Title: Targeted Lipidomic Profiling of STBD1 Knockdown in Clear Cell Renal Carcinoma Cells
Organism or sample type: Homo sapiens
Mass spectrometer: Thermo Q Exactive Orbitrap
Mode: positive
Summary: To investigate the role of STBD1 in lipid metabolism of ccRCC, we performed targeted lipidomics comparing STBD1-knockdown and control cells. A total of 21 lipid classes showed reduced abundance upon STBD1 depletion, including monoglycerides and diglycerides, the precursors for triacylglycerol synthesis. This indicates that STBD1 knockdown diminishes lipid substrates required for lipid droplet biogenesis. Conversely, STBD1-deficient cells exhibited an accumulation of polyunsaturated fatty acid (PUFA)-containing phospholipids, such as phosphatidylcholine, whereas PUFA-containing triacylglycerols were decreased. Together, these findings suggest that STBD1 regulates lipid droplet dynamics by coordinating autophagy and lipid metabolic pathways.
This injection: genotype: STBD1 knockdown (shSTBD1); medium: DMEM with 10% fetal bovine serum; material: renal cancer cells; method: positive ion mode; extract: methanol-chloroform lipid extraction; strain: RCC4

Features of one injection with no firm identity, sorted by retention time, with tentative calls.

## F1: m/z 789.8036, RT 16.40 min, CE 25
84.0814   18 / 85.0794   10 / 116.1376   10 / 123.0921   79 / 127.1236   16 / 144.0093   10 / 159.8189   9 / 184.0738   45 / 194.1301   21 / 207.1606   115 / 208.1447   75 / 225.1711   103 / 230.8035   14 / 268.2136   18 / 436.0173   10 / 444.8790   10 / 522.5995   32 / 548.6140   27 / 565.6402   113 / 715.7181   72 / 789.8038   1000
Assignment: Low-mass fragments fit 127.1236 C7H15N2+, 123.0921 C7H11N2+, 84.0814 C5H10N+. Commonly read as 84.0814 (lysine or pipecolate immonium), though other structures fit.

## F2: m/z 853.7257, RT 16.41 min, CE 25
81.0706   17 "C6H9+" / 83.0865   13 "C6H11+" / 94.8589   54 / 95.0863   24 "C7H11+" / 97.1022   11 "C7H13+" / 107.0865   8 "C8H11+" / 109.1018   9 "C8H13+" / 123.1179   11 "C9H15+" / 137.1332   8 "C10H17+" / 239.2379   9 "C16H31O+" / 547.4701   8 / 549.4900   28 "C35H65O4+" / 551.5052   20 / 569.4525   11 / 571.4704   39 / 573.4876   21 "C35H66NaO4+" / 575.5035   43 "C35H68NaO4+" / 577.5224   20 "C37H69O4+" / 579.5295   9 / 597.4853   71 / 599.5019   33 / 853.7258   1000 "C53H98NaO6+ (precursor)"
Assignment: Ion formula C53H98NaO6+; adduct and structure open. Class: Glycerolipids.

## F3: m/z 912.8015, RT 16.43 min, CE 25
79.0550   215 "C6H7+" / 80.9488   144 / 81.0707   412 "C6H9+" / 83.0865   191 "C6H11+" / 85.1019   288 "C6H13+" / 91.0546   177 "C7H7+" / 95.0861   473 "C7H11+" / 97.1015   138 "C7H13+" / 109.1015   318 "C8H13+" / 117.0704   132 "C9H9+" / 121.1018   231 "C9H13+" / 123.1168   170 "C9H15+" / 131.0858   232 "C10H11+" / 133.1019   178 "C10H13+" / 135.1174   151 "C10H15+" / 203.1797   403 "C15H23+" / 269.2265   275 / 565.5170   344 / 591.5341   1000 / 611.5023   264 / 625.5171   281 / 639.5334   150
Assignment: Ion formula C58H106NO6+; adduct and structure open. Class: Glycerolipids.

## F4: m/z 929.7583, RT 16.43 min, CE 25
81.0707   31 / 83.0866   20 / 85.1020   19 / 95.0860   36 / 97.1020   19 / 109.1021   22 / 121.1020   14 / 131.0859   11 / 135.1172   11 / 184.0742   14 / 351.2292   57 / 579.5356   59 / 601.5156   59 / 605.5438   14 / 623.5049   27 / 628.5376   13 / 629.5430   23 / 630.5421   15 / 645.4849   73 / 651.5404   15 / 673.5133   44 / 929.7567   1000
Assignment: Ion formula C59H102NaO6+; adduct and structure open.

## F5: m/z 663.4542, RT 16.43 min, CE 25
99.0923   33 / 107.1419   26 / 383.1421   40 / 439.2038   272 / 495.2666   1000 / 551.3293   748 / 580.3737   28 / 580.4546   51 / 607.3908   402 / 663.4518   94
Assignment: Likely Tris(2,4-di-tert-butylphenyl)phosphate, CC(C)(C)c1ccc(OP(=O)(Oc2ccc(C(C)(C)C)cc2C(C)(C)C)Oc2ccc(C(C)(C)C)cc2C(C)(C)C)c(C(C)(C)C)c1 (C42H63O4P, [M+H]+).

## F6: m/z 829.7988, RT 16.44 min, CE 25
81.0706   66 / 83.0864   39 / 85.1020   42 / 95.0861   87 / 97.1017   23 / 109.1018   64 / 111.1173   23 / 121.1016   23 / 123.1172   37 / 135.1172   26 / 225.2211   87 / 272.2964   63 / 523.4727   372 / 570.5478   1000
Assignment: Low-mass fragments fit 109.1018 C8H13+, 95.0861 C7H11+, 81.0706 C6H9+.

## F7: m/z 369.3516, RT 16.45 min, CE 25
81.0706   123 "C6H9+" / 83.0863   72 "C6H11+" / 95.0861   156 "C7H11+" / 97.1016   68 "C7H13+" / 109.1016   139 "C8H13+" / 111.1171   54 "C8H15+" / 121.1013   78 "C9H13+" / 123.1172   64 "C9H15+" / 135.1170   221 "C10H15+" / 147.1171   257 "C11H15+" / 149.1329   122 "C11H17+" / 161.1326   313 "C12H17+" / 163.1482   89 "C12H19+" / 175.1480   149 "C13H19+" / 189.1639   86 "C14H21+" / 203.1793   75 / 215.1794   88 / 243.2109   95 / 257.2266   56 / 259.2413   58 / 273.2569   66 / 369.3517   1000 "C27H45+ (precursor)"
Assignment: Tentatively 5-beta-cholestan-3-beta,6-beta-diol, CC(C)CCCC(C)C1CCC2C3CC(O)C4CC(O)CCC4(C)C3CCC12C or a related isomer (C27H48O2, [M+H-2H2O]+). Class: Steroids and steroid derivatives.
Structure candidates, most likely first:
  Cholesterol, CC(C)CCCC(C)C1CCC2C3CC=C4CC(O)CCC4(C)C3CCC12C as [M+H-H2O]+: 0.30
  5-beta-cholestan-3-beta,6-beta-diol, CC(C)CCCC(C)C1CCC2C3CC(O)C4CC(O)CCC4(C)C3CCC12C as [M+H-2H2O]+: 0.05
  not listed: 0.65

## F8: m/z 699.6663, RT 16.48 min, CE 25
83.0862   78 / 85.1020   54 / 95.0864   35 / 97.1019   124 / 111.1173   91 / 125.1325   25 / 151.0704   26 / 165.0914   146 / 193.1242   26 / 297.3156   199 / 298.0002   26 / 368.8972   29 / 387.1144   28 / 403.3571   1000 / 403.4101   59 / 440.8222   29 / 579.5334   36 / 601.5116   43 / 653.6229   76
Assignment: Low-mass fragments fit 111.1173 C8H15+, 97.1019 C7H13+, 85.1020 C6H13+, 83.0862 C6H11+.

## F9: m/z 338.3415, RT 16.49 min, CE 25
81.0706   145 "C6H9+" / 83.0863   218 "C6H11+" / 85.1018   100 "C6H13+" / 88.1127   438 "C5H14N+" / 95.0861   219 "C7H11+" / 97.0654   83 "C6H9O+" / 97.1018   348 "C7H13+" / 100.0766   76 "C5H10NO+" / 109.1017   163 "C8H13+" / 111.1173   143 "C8H15+" / 114.0916   87 "C6H12NO+" / 121.1019   117 "C9H13+" / 123.1176   79 "C9H15+" / 128.1072   126 "C7H14NO+" / 135.1172   124 "C10H15+" / 142.1226   80 "C8H16NO+" / 149.1330   154 "C11H17+" / 156.1388   83 "C9H18NO+" / 198.1861   76 "C12H24NO+" / 303.3042   306 / 321.3154   325 / 338.3415   1000 "C22H44NO+ (precursor)"
Assignment: C22H44NO+; most likely C22H43NO as [M+H]+. No structure assigned. Class: Fatty Acyls.

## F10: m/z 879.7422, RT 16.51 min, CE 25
81.0706   28 "C6H9+" / 81.1067   17 / 95.0860   23 "C7H11+" / 573.4887   60 "C35H66NaO4+" / 580.4272   37 / 580.5095   26 / 597.4886   26 "C37H66NaO4+" / 601.5193   35 "C37H70NaO4+" / 623.5015   78 / 879.7408   1000 "C55H100NaO6+ (precursor)"
Assignment: Ion formula C55H100NaO6+; adduct and structure open. Class: Glycerolipids. A better scan would help confirm this.

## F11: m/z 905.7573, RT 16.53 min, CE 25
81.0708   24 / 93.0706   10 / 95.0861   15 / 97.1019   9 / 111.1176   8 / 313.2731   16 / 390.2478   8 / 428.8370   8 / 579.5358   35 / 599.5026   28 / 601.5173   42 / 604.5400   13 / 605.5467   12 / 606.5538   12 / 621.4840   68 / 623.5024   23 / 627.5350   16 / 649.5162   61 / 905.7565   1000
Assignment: Best ion formula, uncertain: C57H102NaO6+. A better scan would help confirm this.

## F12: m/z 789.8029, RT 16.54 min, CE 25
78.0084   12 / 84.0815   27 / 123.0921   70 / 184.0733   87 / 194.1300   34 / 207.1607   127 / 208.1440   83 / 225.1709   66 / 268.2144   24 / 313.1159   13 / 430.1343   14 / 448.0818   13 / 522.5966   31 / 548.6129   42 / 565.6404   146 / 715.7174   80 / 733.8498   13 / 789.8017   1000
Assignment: Low-mass fragments fit 123.0921 C7H11N2+, 84.0815 C5H10N+. Commonly read as 84.0815 (lysine or pipecolate immonium), though other structures fit.

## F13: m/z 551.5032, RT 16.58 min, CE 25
81.0706   213 "C6H9+" / 83.0862   205 "C6H11+" / 85.0654   11 / 85.1019   246 "C6H13+" / 95.0861   328 "C7H11+" / 97.1017   126 "C7H13+" / 99.1175   14 "C7H15+" / 109.1016   210 "C8H13+" / 111.1172   45 "C8H15+" / 123.1171   128 "C9H15+" / 125.1328   26 "C9H17+" / 137.1327   51 "C10H17+" / 139.1481   13 / 151.1485   21 "C11H19+" / 165.1640   15 "C12H21+" / 211.2062   13 "C14H27O+" / 221.2267   22 "C16H29+" / 239.2368   172 / 257.2484   11 / 439.2032   11 / 495.2703   22 / 551.5037   1000 "C35H67O4+ (precursor)"
Assignment: Best ion formula, uncertain: C35H67O4+. Class: Glycerolipids.

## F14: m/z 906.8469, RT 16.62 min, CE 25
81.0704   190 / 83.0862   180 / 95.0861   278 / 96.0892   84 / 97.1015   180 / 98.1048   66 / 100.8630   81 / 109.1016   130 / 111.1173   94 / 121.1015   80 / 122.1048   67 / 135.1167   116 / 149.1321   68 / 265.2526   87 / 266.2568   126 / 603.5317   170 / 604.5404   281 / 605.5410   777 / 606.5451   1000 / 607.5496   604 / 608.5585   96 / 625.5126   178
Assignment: Best ion formula, uncertain: C57H112NO6+.

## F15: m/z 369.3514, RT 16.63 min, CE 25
81.0706   130 "C6H9+" / 83.0862   80 "C6H11+" / 95.0861   181 "C7H11+" / 97.1017   79 "C7H13+" / 109.1016   164 "C8H13+" / 121.1015   72 "C9H13+" / 123.1171   76 "C9H15+" / 133.1011   58 "C10H13+" / 135.1169   219 "C10H15+" / 147.1169   257 "C11H15+" / 149.1326   138 "C11H17+" / 161.1325   312 "C12H17+" / 163.1484   67 "C12H19+" / 175.1481   160 "C13H19+" / 189.1640   87 "C14H21+" / 203.1795   76 "C15H23+" / 215.1795   103 "C16H23+" / 233.2264   61 / 243.2106   78 / 257.2258   63 / 259.2417   65 / 369.3516   1000 "C27H45+ (precursor)"
Assignment: Tentatively 5-beta-cholestan-3-beta,6-beta-diol, CC(C)CCCC(C)C1CCC2C3CC(O)C4CC(O)CCC4(C)C3CCC12C or a related isomer (C27H48O2, [M+H-2H2O]+). Class: Steroids and steroid derivatives.
Structure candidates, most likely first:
  Cholesterol, CC(C)CCCC(C)C1CCC2C3CC=C4CC(O)CCC4(C)C3CCC12C as [M+H-H2O]+: 0.30
  5-beta-cholestan-3-beta,6-beta-diol, CC(C)CCCC(C)C1CCC2C3CC(O)C4CC(O)CCC4(C)C3CCC12C as [M+H-2H2O]+: 0.05
  not listed: 0.65

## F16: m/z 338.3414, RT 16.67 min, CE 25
81.0706   111 "C6H9+" / 83.0863   228 "C6H11+" / 85.1019   83 "C6H13+" / 88.1127   641 "C5H14N+" / 95.0861   233 "C7H11+" / 97.0655   93 "C6H9O+" / 97.1019   243 "C7H13+" / 100.0762   84 "C5H10NO+" / 109.1015   149 "C8H13+" / 111.1170   193 "C8H15+" / 114.0916   143 "C6H12NO+" / 121.1014   128 "C9H13+" / 128.1071   132 "C7H14NO+" / 135.1168   118 "C10H15+" / 139.1121   76 "C9H15O+" / 149.1324   167 "C11H17+" / 156.1386   66 "C9H18NO+" / 163.1481   68 "C12H19+" / 177.1634   76 / 303.3045   333 / 321.3146   286 / 338.3415   1000 "C22H44NO+ (precursor)"
Assignment: C22H44NO+; most likely C22H43NO as [M+H]+. No structure assigned. Class: Fatty Acyls.

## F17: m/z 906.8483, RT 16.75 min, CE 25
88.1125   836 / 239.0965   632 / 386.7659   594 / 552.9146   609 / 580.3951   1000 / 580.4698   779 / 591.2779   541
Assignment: Best ion formula, uncertain: C57H112NO6+. Some main peaks are unassigned, so the spectrum may be mixed.

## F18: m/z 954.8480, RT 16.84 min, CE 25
81.0707   503 "C6H9+" / 83.0862   266 "C6H11+" / 85.1018   243 "C6H13+" / 91.0549   278 "C7H7+" / 93.0704   197 "C7H9+" / 95.0861   618 "C7H11+" / 97.1018   271 "C7H13+" / 105.0704   196 "C8H9+" / 109.1019   344 "C8H13+" / 119.0860   277 "C9H11+" / 121.1014   293 "C9H13+" / 131.0855   201 "C10H11+" / 133.1014   216 "C10H13+" / 203.1795   514 "C15H23+" / 269.2259   340 / 287.2371   196 / 341.3069   349 "C21H41O3+" / 579.5349   221 / 607.5634   417 / 633.5825   1000 / 653.5492   763 / 681.5806   297
Assignment: Ion formula C61H112NO6+; adduct and structure open. Class: Glycerolipids.

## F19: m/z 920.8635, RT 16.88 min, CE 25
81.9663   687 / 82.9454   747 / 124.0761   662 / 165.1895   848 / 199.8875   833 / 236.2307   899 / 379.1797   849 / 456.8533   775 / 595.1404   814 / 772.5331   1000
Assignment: Best ion formula, uncertain: C58H114NO6+. Some main peaks are unassigned, so the spectrum may be mixed.

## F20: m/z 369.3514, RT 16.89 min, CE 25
81.0705   153 "C6H9+" / 83.0863   66 "C6H11+" / 95.0861   154 "C7H11+" / 97.1019   67 "C7H13+" / 109.1017   171 "C8H13+" / 111.1173   69 "C8H15+" / 121.1014   89 "C9H13+" / 123.1167   61 "C9H15+" / 135.1172   163 "C10H15+" / 137.1328   74 "C10H17+" / 147.1169   242 "C11H15+" / 149.1323   165 "C11H17+" / 161.1328   252 "C12H17+" / 175.1485   186 "C13H19+" / 189.1642   97 "C14H21+" / 203.1792   100 / 215.1786   79 / 219.2112   76 "C16H27+" / 243.2112   85 "C18H27+" / 257.2272   71 "C19H29+" / 273.2570   63 / 369.3515   1000 "C27H45+ (precursor)"
Assignment: [M+H-H2O]+ of C27H46O; best candidate, uncertain: Cholesterol, CC(C)CCCC(C)C1CCC2C3CC=C4CC(O)CCC4(C)C3CCC12C. Class: Steroids and steroid derivatives.
Structure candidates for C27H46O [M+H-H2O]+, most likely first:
  Cholesterol, CC(C)CCCC(C)C1CCC2C3CC=C4CC(O)CCC4(C)C3CCC12C: 0.53
  not listed: 0.47

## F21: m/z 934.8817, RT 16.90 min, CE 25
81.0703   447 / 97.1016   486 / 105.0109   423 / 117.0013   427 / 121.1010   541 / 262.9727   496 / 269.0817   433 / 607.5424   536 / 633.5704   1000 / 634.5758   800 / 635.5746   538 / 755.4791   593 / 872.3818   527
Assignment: Best ion formula, uncertain: C59H116NO6+. A better scan would help confirm this.

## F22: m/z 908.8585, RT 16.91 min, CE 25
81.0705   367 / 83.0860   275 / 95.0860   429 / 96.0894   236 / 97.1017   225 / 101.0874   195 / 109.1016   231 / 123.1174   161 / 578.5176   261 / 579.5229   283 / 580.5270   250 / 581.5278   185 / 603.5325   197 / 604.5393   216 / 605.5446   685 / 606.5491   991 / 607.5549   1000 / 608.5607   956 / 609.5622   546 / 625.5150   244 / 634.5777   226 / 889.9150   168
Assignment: Low-mass fragments fit 123.1174 C9H15+, 109.1016 C8H13+, 97.1017 C7H13+, 95.0860 C7H11+, 83.0860 C6H11+, 81.0705 C6H9+.
